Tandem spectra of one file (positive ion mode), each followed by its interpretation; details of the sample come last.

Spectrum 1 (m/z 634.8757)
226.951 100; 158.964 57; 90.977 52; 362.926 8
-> Reads as inorganic or metal-containing ion. Retention 736 s.

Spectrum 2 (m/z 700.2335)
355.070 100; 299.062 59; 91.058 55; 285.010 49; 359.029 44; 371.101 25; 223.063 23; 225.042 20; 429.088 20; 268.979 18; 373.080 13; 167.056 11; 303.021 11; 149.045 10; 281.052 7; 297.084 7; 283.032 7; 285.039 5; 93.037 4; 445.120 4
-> Reads as siloxane background ion. Retention 739 s.

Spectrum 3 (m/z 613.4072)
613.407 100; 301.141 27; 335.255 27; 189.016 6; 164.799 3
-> Tentative composition C35H58NaO7+. Retention 733 s.
Annotated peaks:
- 189.016 = C8H6NaO4+
- 301.141 = C16H22NaO4+
- 613.407 = precursor

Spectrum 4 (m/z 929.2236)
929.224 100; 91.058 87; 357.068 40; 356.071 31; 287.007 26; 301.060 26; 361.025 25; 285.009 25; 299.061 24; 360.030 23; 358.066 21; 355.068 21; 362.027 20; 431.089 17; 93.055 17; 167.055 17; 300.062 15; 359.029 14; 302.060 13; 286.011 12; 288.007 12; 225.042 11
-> By mass alone: 93.055 C3H9O3+. No formula scored well. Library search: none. Retention 769 s.

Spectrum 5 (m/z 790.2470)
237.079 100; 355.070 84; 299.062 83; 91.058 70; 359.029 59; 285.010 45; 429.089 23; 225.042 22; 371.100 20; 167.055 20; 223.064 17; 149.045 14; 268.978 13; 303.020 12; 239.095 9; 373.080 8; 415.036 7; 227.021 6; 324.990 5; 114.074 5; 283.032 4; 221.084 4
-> Reads as siloxane background ion. Retention 741 s.

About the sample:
Acquired on: Q Exactive
Method: C18 reverse phase, Q Exactive
Run type: blank
Title: DOM samples from Aruba 2019
Keywords: dissolved organic matter
